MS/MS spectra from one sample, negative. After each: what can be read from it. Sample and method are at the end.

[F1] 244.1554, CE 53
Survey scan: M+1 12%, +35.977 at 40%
72.0458:4[C3H6NO-] 74.0250:100[C2H4NO2-] 79.9011:2 80.0347:2 80.0982:2 116.0370:6 135.8838:2 167.9637:3 244.1561:4[precursor]
Assignment: C12H22NO4-; most likely C12H23NO4 as [M-H]-. No structure assigned. Class: Carboxylic acids and derivatives. (p = 0.87). It comes off at 84 s.

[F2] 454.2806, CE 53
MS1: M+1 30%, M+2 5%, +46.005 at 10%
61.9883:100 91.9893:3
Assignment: Tentative composition C24H40NO7-. This scan alone may not settle the call. (p = 0.72). It comes off at 78 s.

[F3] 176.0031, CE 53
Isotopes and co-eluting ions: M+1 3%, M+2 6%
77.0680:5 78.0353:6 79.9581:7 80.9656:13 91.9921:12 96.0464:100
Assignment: Losses from the precursor: SO3 to 96.0464. Low-mass fragments fit 78.0353 C5H4N-. It comes off at 84 s.

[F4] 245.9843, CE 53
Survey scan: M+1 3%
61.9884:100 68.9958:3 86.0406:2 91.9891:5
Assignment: Candidate ion formulas, none certain: C4H9NO7PS-, score 0.18. It comes off at 78 s.

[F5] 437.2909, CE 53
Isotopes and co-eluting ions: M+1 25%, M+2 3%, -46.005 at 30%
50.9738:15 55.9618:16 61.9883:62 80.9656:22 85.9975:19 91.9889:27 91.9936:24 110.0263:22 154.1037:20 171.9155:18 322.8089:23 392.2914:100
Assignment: Composition C25H41O6-; not identified further. This scan alone may not settle the call. Much of the strong signal is not assigned to this ion. It comes off at 80 s.

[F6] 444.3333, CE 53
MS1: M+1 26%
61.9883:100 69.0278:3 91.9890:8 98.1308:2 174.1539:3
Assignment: Tentative composition C24H46NO6-. (p = 0.53). It comes off at 75 s.

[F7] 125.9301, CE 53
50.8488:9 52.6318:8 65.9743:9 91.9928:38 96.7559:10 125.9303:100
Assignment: Reads as inorganic or metal-containing ion. This scan alone may not settle the call. (p = 0.78). It comes off at 74 s.

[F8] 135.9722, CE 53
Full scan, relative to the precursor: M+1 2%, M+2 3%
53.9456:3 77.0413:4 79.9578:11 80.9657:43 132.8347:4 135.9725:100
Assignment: Reads as inorganic or metal-containing ion. (p = 0.65). It comes off at 81 s.

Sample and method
Organism: Mus musculus
Instrument: Thermo Q Exactive Orbitrap
Material: duodenum intestinal content
Treatment: intracerebroventricular leptin
Time: 4 h after injection
Dose: 3 µg per mouse
This injection: chromatography: HILIC; Merck SeQuant ZIC-HILIC (150 x 2.1 mm, 5 µm); treatment group: Leptin
Project: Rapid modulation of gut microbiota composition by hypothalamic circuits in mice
